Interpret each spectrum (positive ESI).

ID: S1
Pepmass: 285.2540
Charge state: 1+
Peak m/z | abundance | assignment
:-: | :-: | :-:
85.0650 | 50 | C5H9O+
88.1123 | 124 | C5H14N+
93.0702 | 33 | 
95.0856 | 35 | 
105.0701 | 80 | C8H9+
107.0858 | 43 | C8H11+
119.0858 | 61 | C9H11+
121.0649 | 34 | 
123.0807 | 36 | 
133.1013 | 39 | 
135.0807 | 56 | C9H11O+
147.0806 | 74 | C10H11O+
147.1172 | 32 | 
149.0963 | 72 | C10H13O+
151.0756 | 111 | C9H11O2+
157.1014 | 32 | 
165.0913 | 66 | 
170.1542 | 515 | C10H20NO+
175.0758 | 38 | 
179.0706 | 449 | 
179.1055 | 38 | 
183.1169 | 33 | 
193.0862 | 155 | 
197.1333 | 31 | 
197.1652 | 45 | C11H21N2O+ (loss of C5H12O)
198.1491 | 999 | C11H20NO2+ (loss of C5H13N)
207.1013 | 44 | 
221.0813 | 151 | 
225.1125 | 421 | 
225.1285 | 74 | 
239.0910 | 96 | 
243.1378 | 47 | 
253.1073 | 348 | 
267.1114 | 34 | 
267.1350 | 33 | 
285.2545 | 193 | C16H33N2O2+ precursor
END
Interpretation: Likely formula C16H32N2O2 ([M+H]+, ion C16H33N2O2+). Observed at 8.0 min.

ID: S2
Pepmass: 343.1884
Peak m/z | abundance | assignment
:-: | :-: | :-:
81.0702 | 283 | C6H9+
83.0858 | 546 | C6H11+
93.0701 | 515 | C7H9+
95.0855 | 370 | C7H11+
98.9843 | 707 | H4O4P+
101.0962 | 411 | C6H13O+
107.0856 | 523 | C8H11+
109.0650 | 297 | C7H9O+
109.1013 | 294 | C8H13+
119.0859 | 322 | C9H11+
121.1014 | 329 | C9H13+
125.0000 | 260 | C2H6O4P+
133.1013 | 374 | C10H13+
135.0808 | 279 | C9H11O+
143.0105 | 696 | C2H8O5P+
145.1013 | 255 | C11H13+
149.0962 | 397 | C10H13O+
157.1013 | 271 | C12H13+
159.1170 | 273 | C12H15+
161.0963 | 350 | C11H13O+
165.0911 | 280 | C10H13O2+
173.0966 | 273 | C12H13O+
179.1068 | 255 | C11H15O2+
187.1115 | 323 | C13H15O+
199.0737 | 251 | C6H16O5P+
205.1221 | 304 | C13H17O2+
206.1256 | 273 | 
234.1213 | 262 | 
240.2330 | 364 | 
243.0998 | 999 | C8H20O6P+
262.1885 | 329 | 
290.1830 | 374 | 
297.1484 | 307 | 
308.1943 | 428 | 
325.1818 | 312 | 
343.1876 | 926 | C14H32O7P+ precursor
END
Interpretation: Likely formula C14H31O7P ([M+H]+, ion C14H32O7P+). A better scan would help confirm this. Observed at 8.1 min.
Possible structures for C14H31O7P [M+H]+ (probability): bis(2-butoxyethyl) 2-hydroxyethyl phosphate, CCCCOCCOP(=O)(OCCO)OCCOCCCC (0.13); not listed (0.87)

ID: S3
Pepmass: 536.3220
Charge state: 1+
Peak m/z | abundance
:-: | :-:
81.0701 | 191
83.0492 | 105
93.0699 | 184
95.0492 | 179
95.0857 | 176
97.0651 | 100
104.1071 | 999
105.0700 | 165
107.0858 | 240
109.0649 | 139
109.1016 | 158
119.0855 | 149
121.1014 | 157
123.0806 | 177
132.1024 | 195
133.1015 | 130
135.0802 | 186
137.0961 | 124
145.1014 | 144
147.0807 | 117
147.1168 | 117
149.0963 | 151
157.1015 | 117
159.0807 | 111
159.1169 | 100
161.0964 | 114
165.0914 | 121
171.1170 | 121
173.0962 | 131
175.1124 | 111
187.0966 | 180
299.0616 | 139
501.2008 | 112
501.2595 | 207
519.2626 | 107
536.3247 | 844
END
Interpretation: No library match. Formula candidates: C29H46NO8+ (91% of fragment height). Assuming C29H46NO8+: main product ions: 187.0966 C9H15O4+, 175.1124 C12H15O+, 173.0962 C12H13O+, 171.1170 C13H15+, 165.0914 C10H13O2+, 161.0964 C11H13O+, 159.1169 C12H15+, 159.0807 C11H11O+, 157.1015 C12H13+, 149.0963 C10H13O+, 147.1168 C11H15+, 147.0807 C10H11O+, 145.1014 C11H13+, 137.0961 C9H13O+, 135.0802 C9H11O+, 133.1015 C10H13+, 123.0806 C8H11O+, 121.1014 C9H13+, 119.0855 C9H11+, 109.1016 C8H13+, 109.0649 C7H9O+, 107.0858 C8H11+, 105.0700 C8H9+, 97.0651 C6H9O+, 95.0857 C7H11+, 95.0492 C6H7O+, 93.0699 C7H9+, 83.0492 C5H7O+, 81.0701 C6H9+. Observed at 8.1 min.

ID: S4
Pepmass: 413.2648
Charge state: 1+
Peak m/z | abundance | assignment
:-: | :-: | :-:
81.0701 | 130 | C6H9+
83.0494 | 462 | C5H7O+
93.0700 | 171 | C7H9+
95.0493 | 389 | C6H7O+
95.0857 | 274 | C7H11+
105.0701 | 93 | C8H9+
107.0857 | 354 | C8H11+
109.0649 | 120 | C7H9O+
109.1013 | 103 | C8H13+
119.0856 | 109 | C9H11+
121.1012 | 331 | C9H13+
123.0805 | 234 | C8H11O+
125.0960 | 89 | C8H13O+
133.1011 | 122 | C10H13+
135.0804 | 87 | C9H11O+
135.1169 | 93 | C10H15+
137.0961 | 133 | C9H13O+
139.1119 | 401 | C9H15O+
140.1070 | 140 | C8H14NO+
145.1011 | 112 | C11H13+
156.1385 | 86 | C9H18NO+
157.1013 | 99 | C12H13+
159.1173 | 88 | C12H15+
161.0964 | 103 | C11H13O+
163.1121 | 428 | C11H15O+
165.0912 | 954 | C10H13O2+
175.1116 | 86 | C12H15O+
179.1432 | 241 | C12H19O+
189.0912 | 110 | C12H13O2+
214.1445 | 122 | C11H20NO3+
224.1286 | 96 | C12H18NO3+
267.1744 | 86 | C19H23O+
285.1851 | 160 | C19H25O2+
360.2187 | 627 | 
378.2295 | 999 | 
396.2406 | 421 | 
END
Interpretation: Likely formula C21H33NO6 ([M+NH4]+, ion C21H37N2O6+). Observed at 8.1 min.

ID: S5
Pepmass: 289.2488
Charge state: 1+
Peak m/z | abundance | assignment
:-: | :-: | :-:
83.0494 | 77 | C5H7O+
85.0287 | 83 | C4H5O2+
93.0700 | 72 | C7H9+
107.0856 | 123 | C8H11+
109.0651 | 87 | C7H9O+
119.0858 | 94 | C9H11+
121.1013 | 97 | C9H13+
125.0962 | 78 | C8H13O+
133.1013 | 107 | C10H13+
135.0805 | 170 | C9H11O+
145.1015 | 118 | C11H13+
147.0805 | 101 | C10H11O+
149.1326 | 111 | C11H17+
151.0756 | 203 | C9H11O2+
157.1013 | 93 | C12H13+
159.1171 | 127 | 
161.0965 | 72 | 
169.1010 | 81 | 
171.1167 | 90 | 
173.0966 | 111 | 
183.1172 | 83 | 
187.1119 | 192 | 
189.1279 | 73 | 
201.1270 | 87 | 
212.1647 | 999 | C12H22NO2+ (loss of C3H11NO)
213.1278 | 95 | 
215.1048 | 261 | 
229.1221 | 138 | 
229.1584 | 139 | 
231.1380 | 81 | 
243.1379 | 108 | 
243.1743 | 94 | 
244.1910 | 242 | C13H26NO3+ (loss of C2H7N)
245.1742 | 94 | 
271.1335 | 130 | 
271.1695 | 368 | 
END
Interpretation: Tentative composition C15H33N2O3+. A better scan would help confirm this. Observed at 8.2 min.

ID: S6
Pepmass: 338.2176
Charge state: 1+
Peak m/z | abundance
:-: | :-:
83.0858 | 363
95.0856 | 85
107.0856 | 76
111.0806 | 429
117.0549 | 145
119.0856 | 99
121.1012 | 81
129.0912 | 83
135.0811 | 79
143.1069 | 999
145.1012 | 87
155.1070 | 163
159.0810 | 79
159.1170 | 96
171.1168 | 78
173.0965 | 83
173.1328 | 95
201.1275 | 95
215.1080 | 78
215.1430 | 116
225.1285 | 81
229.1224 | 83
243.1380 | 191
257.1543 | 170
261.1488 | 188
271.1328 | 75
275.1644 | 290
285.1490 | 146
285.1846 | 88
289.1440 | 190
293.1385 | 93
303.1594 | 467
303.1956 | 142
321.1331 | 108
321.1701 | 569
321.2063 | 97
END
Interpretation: Likely formula C15H28O7 ([M+NH4]+, ion C15H32NO7+). Some main peaks are unassigned, so the spectrum may be mixed. Observed at 8.2 min.

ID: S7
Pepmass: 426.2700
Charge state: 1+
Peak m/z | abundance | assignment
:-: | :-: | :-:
81.0701 | 112 | C6H9+
83.0858 | 109 | C6H11+
89.0599 | 299 | C4H9O2+
93.0700 | 80 | C7H9+
95.0857 | 82 | C7H11+
97.0649 | 77 | C6H9O+
97.1014 | 61 | C7H13+
99.0442 | 47 | C5H7O2+
101.0601 | 43 | C5H9O2+
109.0652 | 37 | 
111.0806 | 107 | C7H11O+
111.1169 | 83 | C8H15+
117.0548 | 100 | C5H9O3+
119.0854 | 41 | C9H11+
121.1014 | 197 | C9H13+
133.0861 | 232 | C6H13O3+
133.1009 | 37 | 
139.1119 | 872 | C9H15O+
143.1068 | 284 | C8H15O2+
155.1068 | 120 | C9H15O2+
171.1382 | 999 | C10H19O2+
183.1382 | 119 | C11H19O2+
239.1491 | 289 | C10H23O6+
267.1414 | 36 | 
331.1534 | 45 | 
331.1909 | 41 | 
345.1691 | 36 | 
359.1476 | 38 | 
359.1867 | 52 | 
363.1799 | 36 | 
373.2014 | 44 | 
377.1550 | 63 | 
377.2027 | 40 | 
391.1696 | 73 | 
391.2202 | 54 | 
409.1825 | 45 | 
END
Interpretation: Likely formula C19H36O9 ([M+NH4]+, ion C19H40NO9+). A better scan would help confirm this. Observed at 8.2 min.
Possible structures for C19H36O9 [M+NH4]+ (probability): COC(=O)CCCCCCOCCOCCOCCOCCOCC(=O)OC (in silico) (0.10); not listed (0.90)

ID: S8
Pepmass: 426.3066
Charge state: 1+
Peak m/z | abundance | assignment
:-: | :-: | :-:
81.0701 | 108 | C6H9+
83.0494 | 34 | 
89.0599 | 279 | C4H9O2+
93.0700 | 72 | C7H9+
95.0857 | 69 | C7H11+
97.0650 | 58 | C6H9O+
97.1014 | 54 | C7H13+
99.0442 | 60 | C5H7O2+
107.0858 | 34 | 
109.0650 | 36 | 
111.0805 | 34 | 
111.1171 | 66 | C8H15+
117.0549 | 34 | 
119.0857 | 34 | 
121.1013 | 183 | C9H13+
129.0911 | 33 | 
133.0861 | 224 | C6H13O3+
139.1119 | 754 | C9H15O+
145.1015 | 36 | 
155.1067 | 41 | C9H15O2+
171.1382 | 999 | C10H19O2+
183.1383 | 108 | C11H19O2+
239.1491 | 284 | C10H23O6+
285.1488 | 37 | 
313.1494 | 33 | 
313.1747 | 33 | 
331.1578 | 39 | 
331.1857 | 38 | 
359.1471 | 40 | 
359.1891 | 37 | 
373.2015 | 39 | 
377.1560 | 51 | 
377.2026 | 38 | 
391.1671 | 54 | 
391.2178 | 58 | 
409.1810 | 46 | 
END
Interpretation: Likely formula C20H40O8 ([M+NH4]+, ion C20H44NO8+). Observed at 8.2 min.

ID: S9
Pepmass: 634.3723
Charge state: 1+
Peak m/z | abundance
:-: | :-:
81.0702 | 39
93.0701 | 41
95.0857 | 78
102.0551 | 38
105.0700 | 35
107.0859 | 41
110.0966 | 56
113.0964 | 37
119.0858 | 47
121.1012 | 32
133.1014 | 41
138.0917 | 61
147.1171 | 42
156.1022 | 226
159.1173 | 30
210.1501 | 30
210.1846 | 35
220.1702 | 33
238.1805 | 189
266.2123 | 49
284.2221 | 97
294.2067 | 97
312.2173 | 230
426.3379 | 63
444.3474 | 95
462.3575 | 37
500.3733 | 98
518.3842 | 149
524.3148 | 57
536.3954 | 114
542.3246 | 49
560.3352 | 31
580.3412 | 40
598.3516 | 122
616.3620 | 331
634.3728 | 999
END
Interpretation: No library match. Formula candidates: C36H53NNaO7+ (95% of fragment height); C33H57KNO8+ (100% of fragment height). The first would be C36H53NO7 as [M+Na]+. Assuming C36H53NNaO7+: fragment formulas: 616.3620 C36H51NNaO6+, 560.3352 C33H47NNaO5+, 542.3246 C33H45NNaO4+, 500.3733 C31H50NO4+, 462.3575 C28H48NO4+, 444.3474 C28H46NO3+, 426.3379 C28H44NO2+, 312.2173 C17H30NO4+, 294.2067 C17H28NO3+, 284.2221 C16H30NO3+, 266.2123 C16H28NO2+, 238.1805 C14H24NO2+, 220.1702 C14H22NO+, 210.1846 C13H24NO+, 210.1501 C12H20NO2+, 159.1173 C12H15+, 156.1022 C8H14NO2+, 147.1171 C11H15+, 138.0917 C8H12NO+, 133.1014 C10H13+, 121.1012 C9H13+, 119.0858 C9H11+, 113.0964 C7H13O+, 110.0966 C7H12N+, 107.0859 C8H11+, 105.0700 C8H9+, 102.0551 C4H8NO2+, 95.0857 C7H11+, 93.0701 C7H9+, 81.0702 C6H9+. Mass differences fit H2O to 616.3620, 2 H2O to 598.3516, 3 H2O to 580.3412. Observed at 8.3 min.

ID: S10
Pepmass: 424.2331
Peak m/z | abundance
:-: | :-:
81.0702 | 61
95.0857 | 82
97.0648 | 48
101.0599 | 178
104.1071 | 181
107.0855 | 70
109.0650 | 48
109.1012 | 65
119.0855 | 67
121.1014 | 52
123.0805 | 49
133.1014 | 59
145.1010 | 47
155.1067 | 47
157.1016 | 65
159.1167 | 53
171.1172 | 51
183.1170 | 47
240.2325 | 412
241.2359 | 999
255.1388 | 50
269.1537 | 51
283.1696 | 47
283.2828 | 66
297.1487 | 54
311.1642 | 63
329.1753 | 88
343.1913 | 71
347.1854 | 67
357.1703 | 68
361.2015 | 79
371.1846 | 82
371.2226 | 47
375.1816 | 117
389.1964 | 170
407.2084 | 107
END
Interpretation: The ion is C22H34NO7+. Observed at 8.3 min.

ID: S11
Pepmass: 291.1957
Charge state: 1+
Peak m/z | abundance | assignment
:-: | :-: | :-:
83.0857 | 826 | C6H11+
85.0650 | 321 | C5H9O+
93.0700 | 349 | C7H9+
107.0856 | 413 | C8H11+
109.0649 | 339 | C7H9O+
111.0806 | 439 | C7H11O+
119.0856 | 378 | C9H11+
123.0806 | 326 | C8H11O+
133.1012 | 360 | C10H13+
135.0805 | 411 | C9H11O+
139.0755 | 374 | C8H11O2+
145.1014 | 401 | C11H13+
149.0236 | 371 | C8H5O3+
149.0963 | 338 | C10H13O+
151.0756 | 747 | C9H11O2+
157.1013 | 414 | C12H13+
159.1169 | 351 | C12H15+
161.0966 | 317 | C11H13O+
171.1170 | 522 | C13H15+
175.1116 | 348 | C12H15O+
185.1327 | 353 | C14H17+
189.0913 | 307 | C12H13O2+
189.1275 | 472 | C13H17O+
199.1118 | 323 | 
207.1382 | 533 | C13H19O2+ (loss of C5H8O)
213.1281 | 438 | C15H17O+ (loss of C3H10O2)
217.1218 | 446 | C14H17O2+ (loss of C4H10O)
231.1008 | 419 | 
231.1378 | 784 | C15H19O2+ (loss of C3H8O)
233.1539 | 487 | C15H21O2+ (loss of C3H6O)
245.1539 | 563 | C16H21O2+ (loss of C2H6O)
259.1336 | 421 | 
273.1490 | 795 | 
273.1849 | 741 | C18H25O2+ (loss of H2O)
274.1522 | 469 | 
291.1956 | 999 | C18H27O3+ precursor
END
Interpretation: Likely formula C18H26O3 ([M+H]+, ion C18H27O3+). Observed at 8.3 min.

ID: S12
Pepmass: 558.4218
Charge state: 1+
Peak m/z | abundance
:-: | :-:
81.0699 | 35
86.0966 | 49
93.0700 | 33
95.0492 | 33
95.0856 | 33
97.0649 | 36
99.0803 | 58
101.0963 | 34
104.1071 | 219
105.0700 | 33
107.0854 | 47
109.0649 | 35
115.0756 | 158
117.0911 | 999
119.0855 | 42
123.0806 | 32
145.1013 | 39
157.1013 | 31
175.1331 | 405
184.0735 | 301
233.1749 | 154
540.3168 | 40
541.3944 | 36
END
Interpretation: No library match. No confident formula. Small ions: 117.0911 C6H13O2+, 115.0756 C6H11O2+, 104.1071 C5H14NO+, 99.0803 C6H11O+. Observed at 8.3 min.

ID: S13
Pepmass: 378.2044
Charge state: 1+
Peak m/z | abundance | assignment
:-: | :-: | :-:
95.0857 | 125 | C7H11+
107.0857 | 363 | C8H11+
109.1013 | 140 | C8H13+
119.0855 | 121 | C9H11+
121.1013 | 178 | C9H13+
133.1013 | 136 | C10H13+
135.0806 | 162 | C9H11O+
145.1013 | 107 | C11H13+
149.0964 | 121 | C10H13O+
153.0912 | 90 | C9H13O2+
159.1170 | 170 | C12H15+
161.1326 | 98 | C12H17+
165.0912 | 156 | C10H13O2+
179.1070 | 155 | C11H15O2+
187.1119 | 179 | C13H15O+
199.1483 | 90 | C15H19+
205.1226 | 378 | C13H17O2+
207.1381 | 178 | C13H19O2+
215.1075 | 89 | 
217.1595 | 96 | C15H21O+
232.0793 | 91 | 
233.1175 | 263 | 
235.1696 | 198 | C15H23O2+
243.1748 | 253 | C17H23O+
251.1273 | 202 | 
261.1854 | 293 | C17H25O2+
271.1699 | 371 | 
289.1803 | 273 | 
297.1593 | 126 | 
307.1907 | 226 | 
315.1592 | 113 | C16H26ClNO3+•
325.1536 | 301 | 
329.1757 | 89 | 
343.1645 | 999 | 
361.1626 | 241 | 
361.2039 | 101 | 
END
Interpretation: Tentative composition C18H33ClNO5+. Observed at 8.3 min.

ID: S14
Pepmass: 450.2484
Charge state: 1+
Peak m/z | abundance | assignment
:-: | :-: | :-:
81.0702 | 265 | C6H9+
85.0649 | 230 | C5H9O+
93.0702 | 264 | C7H9+
95.0494 | 294 | C6H7O+
95.0858 | 308 | C7H11+
97.0648 | 277 | C6H9O+
105.0700 | 249 | C8H9+
107.0856 | 429 | C8H11+
109.0651 | 333 | C7H9O+
109.1014 | 284 | C8H13+
119.0857 | 377 | C9H11+
121.1010 | 246 | C9H13+
133.1012 | 326 | C10H13+
135.0805 | 313 | C9H11O+
145.1013 | 373 | C11H13+
149.0964 | 248 | C10H13O+
157.1011 | 305 | C12H13+
159.1174 | 273 | C12H15+
161.0965 | 269 | C11H13O+
171.1169 | 280 | C13H15+
187.1120 | 238 | C13H15O+
225.1277 | 246 | C16H17O+
337.1810 | 290 | C22H25O3+
355.1904 | 401 | C22H27O4+ (loss of C2H9NO3)
369.2067 | 425 | C23H29O4+ (loss of CH7NO3)
383.1864 | 430 | C23H27O5+ (loss of CH9NO2)
387.1730 | 273 | 
387.2209 | 298 | 
397.1977 | 482 | 
397.2399 | 250 | 
401.1979 | 311 | 
415.1709 | 254 | 
415.2137 | 864 | 
433.1790 | 280 | 
433.2296 | 547 | 
450.2495 | 999 | C24H36NO7+ precursor
END
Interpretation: Likely formula C24H32O7 ([M+NH4]+, ion C24H36NO7+). A better scan would help confirm this. Observed at 8.4 min.

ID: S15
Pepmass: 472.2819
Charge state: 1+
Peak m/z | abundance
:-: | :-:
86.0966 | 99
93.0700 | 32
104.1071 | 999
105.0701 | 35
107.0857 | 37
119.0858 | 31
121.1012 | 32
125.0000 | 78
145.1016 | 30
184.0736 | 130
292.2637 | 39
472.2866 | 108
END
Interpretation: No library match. Formula candidates: C24H43NO6P+ (100% of fragment height). Small ions: 104.1071 C5H14NO+, 86.0966 C5H12N+. Observed at 8.4 min.

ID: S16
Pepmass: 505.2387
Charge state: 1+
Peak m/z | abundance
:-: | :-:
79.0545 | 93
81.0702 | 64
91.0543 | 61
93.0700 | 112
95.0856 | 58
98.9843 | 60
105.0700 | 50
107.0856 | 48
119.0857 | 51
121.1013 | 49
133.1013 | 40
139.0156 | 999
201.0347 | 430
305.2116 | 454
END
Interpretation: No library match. No confident formula. Small ions: 119.0857 C9H11+, 95.0856 C7H11+, 93.0700 C7H9+, 91.0543 C7H7+, 81.0702 C6H9+, 79.0545 C6H7+. Observed at 8.4 min.

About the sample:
Source given for the study: Ocean Environmental Samples
Acquired on: Q Exactive
Method: Q Exactive
Project: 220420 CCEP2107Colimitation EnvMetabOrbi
Keywords: Ocean
Accession: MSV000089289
